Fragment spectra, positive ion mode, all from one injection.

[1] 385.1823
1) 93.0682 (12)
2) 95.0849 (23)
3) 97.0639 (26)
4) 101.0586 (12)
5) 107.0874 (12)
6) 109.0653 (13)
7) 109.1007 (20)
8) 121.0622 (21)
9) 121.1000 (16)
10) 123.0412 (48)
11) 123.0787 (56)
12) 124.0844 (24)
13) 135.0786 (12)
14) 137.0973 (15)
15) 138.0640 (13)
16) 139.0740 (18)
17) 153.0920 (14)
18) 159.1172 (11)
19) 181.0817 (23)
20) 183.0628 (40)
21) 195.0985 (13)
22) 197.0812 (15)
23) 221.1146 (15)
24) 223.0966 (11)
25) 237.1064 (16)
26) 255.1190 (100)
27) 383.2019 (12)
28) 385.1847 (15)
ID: By mass alone: 121.1000 C9H13+, 109.1007 C8H13+, 95.0849 C7H11+. No formula scored well. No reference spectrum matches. RT = 11.7 min

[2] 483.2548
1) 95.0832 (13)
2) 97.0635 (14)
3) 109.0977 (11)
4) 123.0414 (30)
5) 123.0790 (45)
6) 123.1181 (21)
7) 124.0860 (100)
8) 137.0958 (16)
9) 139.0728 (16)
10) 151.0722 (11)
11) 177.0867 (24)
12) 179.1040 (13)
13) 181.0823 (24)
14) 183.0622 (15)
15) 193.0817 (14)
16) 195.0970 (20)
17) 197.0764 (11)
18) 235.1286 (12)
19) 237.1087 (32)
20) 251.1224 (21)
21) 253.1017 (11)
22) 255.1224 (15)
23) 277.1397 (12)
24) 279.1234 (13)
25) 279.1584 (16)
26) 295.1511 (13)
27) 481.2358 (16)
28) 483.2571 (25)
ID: By mass alone: 137.0958 C9H13O+. No formula scored well. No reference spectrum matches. RT = 11.9 min

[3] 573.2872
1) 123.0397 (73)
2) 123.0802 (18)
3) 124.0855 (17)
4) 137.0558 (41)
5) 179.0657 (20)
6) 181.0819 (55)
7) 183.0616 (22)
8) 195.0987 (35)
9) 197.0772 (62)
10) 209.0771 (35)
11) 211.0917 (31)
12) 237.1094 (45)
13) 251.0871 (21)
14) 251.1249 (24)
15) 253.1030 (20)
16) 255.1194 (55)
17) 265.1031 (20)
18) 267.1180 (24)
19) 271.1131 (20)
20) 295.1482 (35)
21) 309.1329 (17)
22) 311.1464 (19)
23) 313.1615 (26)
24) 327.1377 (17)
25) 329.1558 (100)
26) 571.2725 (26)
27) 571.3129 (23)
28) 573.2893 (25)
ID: Ranked ion formulas (unconfirmed): C26H46NaO12+, score 0.12. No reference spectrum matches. RT = 12.3 min

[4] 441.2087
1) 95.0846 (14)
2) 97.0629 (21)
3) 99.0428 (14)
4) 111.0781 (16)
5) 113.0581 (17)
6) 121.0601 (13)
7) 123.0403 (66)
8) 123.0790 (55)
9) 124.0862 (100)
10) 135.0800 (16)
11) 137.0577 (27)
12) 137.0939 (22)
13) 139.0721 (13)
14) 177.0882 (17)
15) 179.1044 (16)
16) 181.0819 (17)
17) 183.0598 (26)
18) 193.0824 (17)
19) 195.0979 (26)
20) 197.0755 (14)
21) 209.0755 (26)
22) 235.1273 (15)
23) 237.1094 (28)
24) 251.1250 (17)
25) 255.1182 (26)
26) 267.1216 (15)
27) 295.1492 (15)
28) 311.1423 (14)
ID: Neutral losses: C6H10O4 to 295.1492. By mass alone: 95.0846 C7H11+. No formula scored well. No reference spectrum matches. RT = 11.7 min

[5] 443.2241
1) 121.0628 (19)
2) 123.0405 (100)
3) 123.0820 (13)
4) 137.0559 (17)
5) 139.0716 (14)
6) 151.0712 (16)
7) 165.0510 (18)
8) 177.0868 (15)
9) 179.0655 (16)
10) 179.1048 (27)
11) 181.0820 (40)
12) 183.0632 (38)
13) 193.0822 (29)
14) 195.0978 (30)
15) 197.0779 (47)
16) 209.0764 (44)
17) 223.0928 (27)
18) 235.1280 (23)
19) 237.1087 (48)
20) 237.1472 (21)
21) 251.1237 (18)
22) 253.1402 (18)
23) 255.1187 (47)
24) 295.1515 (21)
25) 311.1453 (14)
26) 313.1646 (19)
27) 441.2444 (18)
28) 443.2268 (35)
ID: Ion formula probably C20H36NaO9+. Another ion of the same compound would help confirm this. RT = 12.7 min.
Fragment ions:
  m/z 121.0628 C8H9O+
  m/z 139.0716 C6H12NaO2+
  m/z 151.0712 C7H12NaO2+
  m/z 165.0510 C7H10NaO3+
  m/z 177.0868 C9H14NaO2+
  m/z 179.0655 C8H12NaO3+
  m/z 179.1048 C11H15O2+
  m/z 183.0632 C9H11O4+
  m/z 235.1280 C12H20NaO3+
  m/z 237.1472 C14H21O3+
  m/z 251.1237 C12H20NaO4+
  m/z 295.1515 C14H24NaO5+
  m/z 311.1453 C14H24NaO6+
  m/z 313.1646 C16H25O6+
  m/z 443.2268 C20H36NaO9+ (precursor)

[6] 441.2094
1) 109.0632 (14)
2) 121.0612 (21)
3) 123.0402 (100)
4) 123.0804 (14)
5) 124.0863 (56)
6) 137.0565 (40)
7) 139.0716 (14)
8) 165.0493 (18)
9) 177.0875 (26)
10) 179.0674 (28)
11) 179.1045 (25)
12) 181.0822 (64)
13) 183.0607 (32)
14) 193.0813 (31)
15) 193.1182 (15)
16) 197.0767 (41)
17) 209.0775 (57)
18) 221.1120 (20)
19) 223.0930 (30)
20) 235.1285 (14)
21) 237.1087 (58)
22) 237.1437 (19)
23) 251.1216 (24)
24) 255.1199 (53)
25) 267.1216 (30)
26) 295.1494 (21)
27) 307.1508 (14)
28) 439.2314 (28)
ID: Neutral losses: C6H10O4 to 295.1494. Ranked ion formulas (unconfirmed): C20H34NaO9+, score 0.14. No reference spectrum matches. RT = 12.2 min

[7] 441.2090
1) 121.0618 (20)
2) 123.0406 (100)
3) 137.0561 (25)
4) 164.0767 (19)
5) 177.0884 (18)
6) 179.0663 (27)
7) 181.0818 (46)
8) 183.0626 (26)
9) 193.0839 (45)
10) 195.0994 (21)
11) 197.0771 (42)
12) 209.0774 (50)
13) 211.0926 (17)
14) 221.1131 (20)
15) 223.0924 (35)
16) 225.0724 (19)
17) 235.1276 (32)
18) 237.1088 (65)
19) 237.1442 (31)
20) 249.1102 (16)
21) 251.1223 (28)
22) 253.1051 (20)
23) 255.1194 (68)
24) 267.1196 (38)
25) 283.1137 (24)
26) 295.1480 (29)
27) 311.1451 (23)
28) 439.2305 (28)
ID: Neutral losses: C6H10O4 to 295.1480. Ranked ion formulas (unconfirmed): C20H34NaO9+, score 0.14. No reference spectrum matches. RT = 12.7 min

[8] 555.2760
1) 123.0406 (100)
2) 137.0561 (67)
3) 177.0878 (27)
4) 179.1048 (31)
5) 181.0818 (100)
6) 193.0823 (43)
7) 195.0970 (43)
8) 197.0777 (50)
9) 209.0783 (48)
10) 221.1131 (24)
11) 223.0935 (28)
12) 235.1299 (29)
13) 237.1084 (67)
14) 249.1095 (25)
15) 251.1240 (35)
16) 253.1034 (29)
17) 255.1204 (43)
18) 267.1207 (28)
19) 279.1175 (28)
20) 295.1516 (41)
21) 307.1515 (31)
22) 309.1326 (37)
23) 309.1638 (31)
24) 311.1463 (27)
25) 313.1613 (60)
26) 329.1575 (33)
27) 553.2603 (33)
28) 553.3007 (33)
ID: Ranked ion formulas (unconfirmed): C26H44NaO11+, score 0.12. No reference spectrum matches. RT = 12.4 min

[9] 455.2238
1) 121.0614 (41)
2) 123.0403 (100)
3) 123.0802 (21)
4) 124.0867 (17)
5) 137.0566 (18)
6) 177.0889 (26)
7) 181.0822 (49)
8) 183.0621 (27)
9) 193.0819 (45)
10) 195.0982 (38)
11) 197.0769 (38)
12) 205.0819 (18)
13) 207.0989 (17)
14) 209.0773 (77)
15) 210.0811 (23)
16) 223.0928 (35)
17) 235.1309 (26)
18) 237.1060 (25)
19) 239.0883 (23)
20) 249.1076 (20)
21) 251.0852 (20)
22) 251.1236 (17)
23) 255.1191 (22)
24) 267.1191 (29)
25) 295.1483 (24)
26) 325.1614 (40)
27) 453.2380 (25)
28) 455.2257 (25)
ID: Likely formula C21H36O9 ([M+Na]+, ion C21H36NaO9+). A better scan would help confirm this. RT = 12.4 min.
Fragment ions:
  m/z 121.0614 C6H10NaO+
  m/z 177.0889 C11H13O2+
  m/z 183.0621 C7H12NaO4+
  m/z 205.0819 C10H14NaO3+
  m/z 235.1309 C14H19O3+
  m/z 249.1076 C12H18NaO4+
  m/z 251.0852 C11H16NaO5+
  m/z 251.1236 C12H20NaO4+
  m/z 295.1483 C14H24NaO5+
  m/z 455.2257 C21H36NaO9+ (precursor)

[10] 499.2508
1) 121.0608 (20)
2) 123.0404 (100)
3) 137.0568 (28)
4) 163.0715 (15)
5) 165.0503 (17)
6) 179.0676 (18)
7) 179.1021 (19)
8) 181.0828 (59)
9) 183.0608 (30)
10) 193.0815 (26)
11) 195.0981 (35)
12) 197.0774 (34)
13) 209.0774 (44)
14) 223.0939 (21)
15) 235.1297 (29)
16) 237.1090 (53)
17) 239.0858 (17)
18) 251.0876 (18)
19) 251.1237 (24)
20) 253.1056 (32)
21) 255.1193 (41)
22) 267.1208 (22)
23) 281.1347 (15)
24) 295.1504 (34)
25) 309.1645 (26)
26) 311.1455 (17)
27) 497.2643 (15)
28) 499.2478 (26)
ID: Ranked ion formulas (unconfirmed): C23H40NaO10+, score 0.15. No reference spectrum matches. RT = 12.7 min

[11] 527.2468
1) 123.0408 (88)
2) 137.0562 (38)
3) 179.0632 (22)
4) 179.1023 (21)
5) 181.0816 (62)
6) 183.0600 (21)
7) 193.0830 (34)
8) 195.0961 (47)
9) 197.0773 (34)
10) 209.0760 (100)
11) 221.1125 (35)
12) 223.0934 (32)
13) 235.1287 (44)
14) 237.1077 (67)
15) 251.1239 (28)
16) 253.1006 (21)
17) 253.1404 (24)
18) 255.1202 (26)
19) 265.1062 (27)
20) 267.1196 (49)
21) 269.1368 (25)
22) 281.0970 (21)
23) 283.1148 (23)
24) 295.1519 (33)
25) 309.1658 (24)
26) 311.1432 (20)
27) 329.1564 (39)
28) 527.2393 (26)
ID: Ranked ion formulas (unconfirmed): C24H40NaO11+, score 0.11. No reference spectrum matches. RT = 12.6 min

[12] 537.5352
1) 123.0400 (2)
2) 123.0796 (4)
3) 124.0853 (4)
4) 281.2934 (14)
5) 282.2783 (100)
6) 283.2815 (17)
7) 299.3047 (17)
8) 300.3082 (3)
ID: Tentatively N-[2-(hexadecanoylamino)ethyl]hexadecanamide, CCCCCCCCCCCCCCCC(=O)NCCNC(=O)CCCCCCCCCCCCCCC or a related isomer (C34H68N2O2, [M+H]+). Class: Fatty Acyls. RT = 11.7 min.
Fragment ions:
  m/z 281.2934 C18H37N2+
  m/z 282.2783 C18H36NO+
  m/z 299.3047 C18H39N2O+
Possible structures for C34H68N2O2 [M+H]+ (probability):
  N-[2-(hexadecanoylamino)ethyl]hexadecanamide, CCCCCCCCCCCCCCCC(=O)NCCNC(=O)CCCCCCCCCCCCCCC (67%)
  other (33%)

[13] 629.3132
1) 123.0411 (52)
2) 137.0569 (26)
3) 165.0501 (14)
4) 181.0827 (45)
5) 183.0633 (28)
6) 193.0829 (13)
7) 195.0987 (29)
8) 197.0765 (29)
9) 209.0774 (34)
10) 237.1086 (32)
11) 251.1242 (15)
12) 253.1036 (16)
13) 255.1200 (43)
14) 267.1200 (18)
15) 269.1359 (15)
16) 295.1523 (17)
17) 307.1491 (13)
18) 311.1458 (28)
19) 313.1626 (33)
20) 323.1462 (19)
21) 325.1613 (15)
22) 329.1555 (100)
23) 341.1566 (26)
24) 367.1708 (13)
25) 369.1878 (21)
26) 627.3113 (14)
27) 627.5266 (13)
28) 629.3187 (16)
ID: Ranked ion formulas (unconfirmed): C29H50NaO13+, score 0.12. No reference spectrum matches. RT = 12.6 min

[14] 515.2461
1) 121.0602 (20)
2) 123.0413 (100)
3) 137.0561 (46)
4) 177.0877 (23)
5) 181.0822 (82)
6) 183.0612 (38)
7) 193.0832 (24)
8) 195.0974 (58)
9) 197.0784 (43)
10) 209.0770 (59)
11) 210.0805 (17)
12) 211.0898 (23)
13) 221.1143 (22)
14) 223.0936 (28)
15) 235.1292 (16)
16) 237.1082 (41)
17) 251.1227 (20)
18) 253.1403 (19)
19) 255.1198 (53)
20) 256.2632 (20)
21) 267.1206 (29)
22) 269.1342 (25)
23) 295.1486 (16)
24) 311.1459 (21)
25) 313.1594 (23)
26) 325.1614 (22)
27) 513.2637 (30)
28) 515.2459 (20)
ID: Ion formula probably C21H35N6O9+. The call may need more than this one scan. RT = 12.4 min.
Fragment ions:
  m/z 121.0602 C3H9N2O3+
  m/z 177.0877 C7H9N6+
  m/z 235.1292 C10H15N6O+
  m/z 515.2459 C21H35N6O9+ (precursor)

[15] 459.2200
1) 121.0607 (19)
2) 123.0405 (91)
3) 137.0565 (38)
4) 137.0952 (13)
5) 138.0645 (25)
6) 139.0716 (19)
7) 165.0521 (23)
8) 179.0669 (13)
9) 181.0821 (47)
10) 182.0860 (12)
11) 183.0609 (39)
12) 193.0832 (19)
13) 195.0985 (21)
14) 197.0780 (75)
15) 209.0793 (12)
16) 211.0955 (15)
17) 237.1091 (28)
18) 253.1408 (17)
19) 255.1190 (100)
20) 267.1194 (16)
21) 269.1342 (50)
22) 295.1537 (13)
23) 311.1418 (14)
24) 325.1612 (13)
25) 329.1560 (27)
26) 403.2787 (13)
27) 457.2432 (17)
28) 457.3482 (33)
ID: Probably not a sample metabolite as such: magnesium adduct ion, MgC16H38N3O8Cl+. A better scan would help confirm this. RT = 12.5 min

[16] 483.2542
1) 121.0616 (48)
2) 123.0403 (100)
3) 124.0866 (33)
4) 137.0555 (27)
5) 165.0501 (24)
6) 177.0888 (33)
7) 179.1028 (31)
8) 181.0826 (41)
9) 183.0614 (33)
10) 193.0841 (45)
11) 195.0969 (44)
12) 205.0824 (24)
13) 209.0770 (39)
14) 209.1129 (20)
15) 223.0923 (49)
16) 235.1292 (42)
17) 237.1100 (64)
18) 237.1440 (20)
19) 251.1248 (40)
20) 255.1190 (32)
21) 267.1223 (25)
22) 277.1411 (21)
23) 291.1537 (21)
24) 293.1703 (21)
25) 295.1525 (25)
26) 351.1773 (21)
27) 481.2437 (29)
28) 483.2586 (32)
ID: Ranked ion formulas (unconfirmed): C23H40NaO9+, score 0.09. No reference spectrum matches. RT = 12.4 min

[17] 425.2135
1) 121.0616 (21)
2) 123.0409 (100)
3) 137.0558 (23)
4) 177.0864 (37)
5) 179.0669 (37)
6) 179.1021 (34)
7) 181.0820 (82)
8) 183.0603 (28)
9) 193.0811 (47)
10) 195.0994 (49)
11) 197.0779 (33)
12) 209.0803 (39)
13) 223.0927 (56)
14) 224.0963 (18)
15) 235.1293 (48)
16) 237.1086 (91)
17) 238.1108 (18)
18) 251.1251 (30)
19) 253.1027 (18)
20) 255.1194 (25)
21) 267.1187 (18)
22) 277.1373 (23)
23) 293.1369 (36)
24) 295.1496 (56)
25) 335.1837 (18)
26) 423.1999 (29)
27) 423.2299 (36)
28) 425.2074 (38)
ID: Likely formula C20H34O8 ([M+Na]+, ion C20H34NaO8+). A better scan would help confirm this. RT = 12.7 min.
Fragment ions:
  m/z 121.0616 C6H10NaO+
  m/z 177.0864 C9H14NaO2+
  m/z 179.0669 C8H12NaO3+
  m/z 179.1021 C9H16NaO2+
  m/z 183.0603 C7H12NaO4+
  m/z 253.1027 C11H18NaO5+
  m/z 277.1373 C14H22NaO4+
  m/z 335.1837 C19H27O5+ (CH7NaO3 lost)

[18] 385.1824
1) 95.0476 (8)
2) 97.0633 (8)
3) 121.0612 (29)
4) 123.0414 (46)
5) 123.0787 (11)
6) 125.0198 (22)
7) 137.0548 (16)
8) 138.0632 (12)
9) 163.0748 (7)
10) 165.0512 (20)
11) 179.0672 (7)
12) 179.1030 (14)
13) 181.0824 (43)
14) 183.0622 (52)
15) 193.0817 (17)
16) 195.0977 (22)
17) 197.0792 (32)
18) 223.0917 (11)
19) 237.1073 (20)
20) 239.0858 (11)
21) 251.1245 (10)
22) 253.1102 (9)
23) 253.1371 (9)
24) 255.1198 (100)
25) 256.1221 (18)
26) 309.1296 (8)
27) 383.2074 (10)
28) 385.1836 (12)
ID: Ion formula probably C17H30NaO8+. RT = 12.2 min.
Fragment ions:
  m/z 95.0476 C6H7O+
  m/z 97.0633 C6H9O+
  m/z 121.0612 C6H10NaO+
  m/z 125.0198 C4H6NaO3+
  m/z 163.0748 C10H11O2+
  m/z 165.0512 C7H10NaO3+
  m/z 179.0672 C8H12NaO3+
  m/z 179.1030 C9H16NaO2+
  m/z 183.0622 C7H12NaO4+
  m/z 239.0858 C10H16NaO5+
  m/z 253.1371 C12H22NaO4+
  m/z 385.1836 C17H30NaO8+ (precursor)

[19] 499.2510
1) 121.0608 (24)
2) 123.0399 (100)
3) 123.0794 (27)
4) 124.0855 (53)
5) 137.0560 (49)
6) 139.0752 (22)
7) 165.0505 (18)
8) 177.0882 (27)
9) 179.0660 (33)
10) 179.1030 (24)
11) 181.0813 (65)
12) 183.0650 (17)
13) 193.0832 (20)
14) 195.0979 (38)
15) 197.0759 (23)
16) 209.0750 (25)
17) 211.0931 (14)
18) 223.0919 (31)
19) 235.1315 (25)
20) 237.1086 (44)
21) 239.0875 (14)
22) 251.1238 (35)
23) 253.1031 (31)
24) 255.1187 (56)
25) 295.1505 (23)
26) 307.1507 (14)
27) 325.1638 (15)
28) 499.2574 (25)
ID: Ion formula probably C23H40NaO10+. Another ion of the same compound would help confirm this. RT = 12.1 min.
Fragment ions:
  m/z 121.0608 C6H10NaO+
  m/z 139.0752 C8H11O2+
  m/z 165.0505 C7H10NaO3+
  m/z 177.0882 C9H14NaO2+
  m/z 179.0660 C8H12NaO3+
  m/z 179.1030 C9H16NaO2+
  m/z 183.0650 C9H11O4+
  m/z 211.0931 C9H16NaO4+
  m/z 235.1315 C14H19O3+
  m/z 239.0875 C10H16NaO5+
  m/z 251.1238 C12H20NaO4+
  m/z 307.1507 C15H24NaO5+
  m/z 325.1638 C17H25O6+

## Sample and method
Study organism: Homo sapiens
MS platform: maXis
Preparation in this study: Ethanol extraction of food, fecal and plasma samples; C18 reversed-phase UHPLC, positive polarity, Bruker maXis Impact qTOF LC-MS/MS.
Extract: ethanol
Method: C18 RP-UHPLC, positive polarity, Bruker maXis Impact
Dataset: CIAO C18-LC-MS/MS Positive Polarity
